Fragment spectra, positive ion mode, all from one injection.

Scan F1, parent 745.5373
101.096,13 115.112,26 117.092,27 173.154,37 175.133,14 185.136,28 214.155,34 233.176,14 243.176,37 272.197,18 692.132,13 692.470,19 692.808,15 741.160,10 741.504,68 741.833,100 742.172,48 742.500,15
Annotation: Fragments with one fitting formula: 173.154 C10H21O2+, 115.112 C7H15O+, 101.096 C6H13O+. No formula scored well. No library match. Retention 556 s.

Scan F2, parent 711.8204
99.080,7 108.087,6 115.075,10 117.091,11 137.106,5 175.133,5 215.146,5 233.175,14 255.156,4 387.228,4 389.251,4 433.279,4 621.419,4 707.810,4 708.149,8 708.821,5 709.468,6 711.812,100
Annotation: Fragments with one fitting formula: 137.106 C8H13N2+, 117.091 C6H13O2+, 99.080 C6H11O+. No formula scored well. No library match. Retention 556 s.

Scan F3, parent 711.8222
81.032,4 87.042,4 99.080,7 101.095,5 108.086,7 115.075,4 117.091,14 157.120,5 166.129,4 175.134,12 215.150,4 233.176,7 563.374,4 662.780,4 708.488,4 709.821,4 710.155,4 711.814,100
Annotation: Fragments with one fitting formula: 117.091 C6H13O2+, 115.075 C6H11O2+. No formula scored well. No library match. Retention 557 s.

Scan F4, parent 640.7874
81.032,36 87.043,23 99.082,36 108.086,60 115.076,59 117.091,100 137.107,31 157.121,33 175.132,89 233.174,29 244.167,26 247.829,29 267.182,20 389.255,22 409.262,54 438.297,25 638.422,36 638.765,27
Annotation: Fragments with one fitting formula: 137.107 C8H13N2+, 117.091 C6H13O2+. No formula scored well. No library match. Retention 556 s.

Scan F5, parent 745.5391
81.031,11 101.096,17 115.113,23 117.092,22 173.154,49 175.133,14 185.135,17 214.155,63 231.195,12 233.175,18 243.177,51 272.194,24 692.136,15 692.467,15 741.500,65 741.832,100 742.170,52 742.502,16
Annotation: Fragments with one fitting formula: 173.154 C10H21O2+, 101.096 C6H13O+. No formula scored well. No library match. Retention 557 s.

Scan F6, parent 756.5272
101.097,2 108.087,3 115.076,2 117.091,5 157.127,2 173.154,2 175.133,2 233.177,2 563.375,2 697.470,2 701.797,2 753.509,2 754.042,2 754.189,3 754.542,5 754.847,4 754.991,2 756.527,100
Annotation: Fragments with one fitting formula: 117.091 C6H13O2+, 115.076 C6H11O2+. No formula scored well. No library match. Retention 555 s.

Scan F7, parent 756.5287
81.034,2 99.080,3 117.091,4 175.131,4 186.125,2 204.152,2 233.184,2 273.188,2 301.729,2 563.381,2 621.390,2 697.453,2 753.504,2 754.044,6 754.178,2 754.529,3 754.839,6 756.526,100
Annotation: Precursor loses C3H9N to 697.453. Fragments with one fitting formula: 117.091 C6H13O2+, 81.034 C5H5O+. No formula scored well. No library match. Retention 554 s.

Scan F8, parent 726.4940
81.032,3(C5H5O+) 81.072,2 99.080,6(C6H11O+) 100.085,2 101.096,4(C6H13O+) 117.092,9(C6H13O2+) 157.124,2 166.127,3 175.134,5(C12H17N+•) 196.142,2 233.174,7(C12H25O4+) 447.295,3(C23H43O8+) 677.444,3 678.133,3 723.493,4 724.495,4 724.837,3 726.491,100(C43H68NO8+ precursor)
Annotation: Ion formula probably C43H68NO8+. (p = 0.57). Retention 555 s.
